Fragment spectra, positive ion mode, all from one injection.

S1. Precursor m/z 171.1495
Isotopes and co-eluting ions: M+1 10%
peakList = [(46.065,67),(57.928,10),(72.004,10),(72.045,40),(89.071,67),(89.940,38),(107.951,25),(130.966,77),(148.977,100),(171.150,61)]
Best ion formula, uncertain: C9H19N2O+. Some main peaks are unassigned, so the spectrum may be mixed. It comes off at 3.5 min. Energy setting: 30.

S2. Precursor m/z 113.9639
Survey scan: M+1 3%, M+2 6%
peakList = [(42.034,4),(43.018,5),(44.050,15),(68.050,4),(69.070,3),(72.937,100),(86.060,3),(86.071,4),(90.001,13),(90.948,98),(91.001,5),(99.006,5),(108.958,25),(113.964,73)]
Likely iron adduct ion: FeC2H4NO+. It comes off at 3.5 min. Energy setting: 30.

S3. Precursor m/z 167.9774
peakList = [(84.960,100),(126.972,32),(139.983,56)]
Likely inorganic or metal-containing ion. A better scan would help confirm this. It comes off at 3.5 min. Energy setting: 30.

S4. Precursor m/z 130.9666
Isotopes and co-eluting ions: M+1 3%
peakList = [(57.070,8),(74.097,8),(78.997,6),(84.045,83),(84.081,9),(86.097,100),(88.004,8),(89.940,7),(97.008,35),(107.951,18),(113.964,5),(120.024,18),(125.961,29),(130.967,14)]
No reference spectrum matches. No confident formula. It comes off at 3.5 min. Energy setting: 30.

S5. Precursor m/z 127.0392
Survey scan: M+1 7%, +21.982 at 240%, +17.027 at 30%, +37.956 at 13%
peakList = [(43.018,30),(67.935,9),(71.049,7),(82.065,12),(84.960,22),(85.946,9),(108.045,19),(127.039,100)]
The ion is C6H7O3+. It comes off at 3.5 min. Energy setting: 30.

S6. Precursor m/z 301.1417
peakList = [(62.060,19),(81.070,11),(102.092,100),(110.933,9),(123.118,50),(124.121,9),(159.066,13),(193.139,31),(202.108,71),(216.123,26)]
The ion is C16H22NaO4+. Another ion of the same compound would help confirm this. Some main peaks are unassigned, so the spectrum may be mixed. The spectrum may be mixed. It comes off at 3.5 min. Energy setting: 30.

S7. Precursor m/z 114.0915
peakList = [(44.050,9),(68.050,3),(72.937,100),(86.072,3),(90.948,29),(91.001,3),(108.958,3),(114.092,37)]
Best ion formula, uncertain: C6H12NO+. Some main peaks are unassigned, so the spectrum may be mixed. The spectrum may be mixed. It comes off at 3.5 min. Energy setting: 30.

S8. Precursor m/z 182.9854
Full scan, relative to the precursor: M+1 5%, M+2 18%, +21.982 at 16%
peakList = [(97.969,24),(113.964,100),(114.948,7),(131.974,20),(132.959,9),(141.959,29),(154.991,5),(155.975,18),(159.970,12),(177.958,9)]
Likely inorganic or metal-containing ion. It comes off at 3.5 min. Energy setting: 30.

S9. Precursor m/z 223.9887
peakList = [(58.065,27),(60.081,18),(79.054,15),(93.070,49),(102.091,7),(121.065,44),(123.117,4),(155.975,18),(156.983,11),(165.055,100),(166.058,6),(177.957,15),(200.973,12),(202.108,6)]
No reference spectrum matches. No confident formula. The spectrum may be mixed. It comes off at 3.5 min. Energy setting: 30.

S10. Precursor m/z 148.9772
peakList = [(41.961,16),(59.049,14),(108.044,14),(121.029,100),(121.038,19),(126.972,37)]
Likely iron adduct ion: FeC3H6N2Na+. A better scan would help confirm this. The spectrum may be mixed. It comes off at 3.5 min. Energy setting: 30.

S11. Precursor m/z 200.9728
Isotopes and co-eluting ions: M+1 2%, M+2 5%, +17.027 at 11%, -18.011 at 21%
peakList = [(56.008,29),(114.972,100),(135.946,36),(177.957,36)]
Likely inorganic or metal-containing ion. It comes off at 3.5 min. Energy setting: 30.

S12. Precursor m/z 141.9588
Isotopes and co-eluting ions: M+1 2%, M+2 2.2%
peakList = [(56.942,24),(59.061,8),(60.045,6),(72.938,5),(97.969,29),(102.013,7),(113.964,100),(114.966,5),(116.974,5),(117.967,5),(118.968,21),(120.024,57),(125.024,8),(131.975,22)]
Likely inorganic or metal-containing ion. It comes off at 3.5 min. Energy setting: 30.

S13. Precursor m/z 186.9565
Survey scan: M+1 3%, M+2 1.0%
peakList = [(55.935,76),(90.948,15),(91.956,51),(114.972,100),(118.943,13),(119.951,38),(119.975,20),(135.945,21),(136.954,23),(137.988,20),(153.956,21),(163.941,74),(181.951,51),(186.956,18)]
Likely inorganic or metal-containing ion. It comes off at 3.5 min. Energy setting: 30.

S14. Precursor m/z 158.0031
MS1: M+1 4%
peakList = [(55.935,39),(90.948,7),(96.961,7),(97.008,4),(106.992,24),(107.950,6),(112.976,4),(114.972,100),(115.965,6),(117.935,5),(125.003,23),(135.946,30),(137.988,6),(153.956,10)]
Likely inorganic or metal-containing ion. It comes off at 3.5 min. Energy setting: 30.

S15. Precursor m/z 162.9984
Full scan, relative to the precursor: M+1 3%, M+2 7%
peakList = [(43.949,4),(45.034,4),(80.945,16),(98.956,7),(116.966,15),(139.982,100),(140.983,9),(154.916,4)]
Likely inorganic or metal-containing ion. It comes off at 3.5 min. Energy setting: 30.

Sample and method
Acquired on: Thermo Orbitrap Exploris 120
Study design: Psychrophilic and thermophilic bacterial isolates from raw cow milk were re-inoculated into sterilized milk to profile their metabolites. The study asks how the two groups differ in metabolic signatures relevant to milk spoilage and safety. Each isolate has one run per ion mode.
Material: sterilized milk culture
Group: psychrophile
Treatment: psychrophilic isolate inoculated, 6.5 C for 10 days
Method: positive ion mode
Strain: isolate D73
Data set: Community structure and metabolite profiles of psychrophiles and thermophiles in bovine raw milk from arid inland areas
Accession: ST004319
